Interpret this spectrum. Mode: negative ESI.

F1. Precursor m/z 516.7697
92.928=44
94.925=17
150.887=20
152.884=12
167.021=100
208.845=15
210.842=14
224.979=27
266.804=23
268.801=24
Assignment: Likely inorganic or metal-containing ion. (p = 0.65).
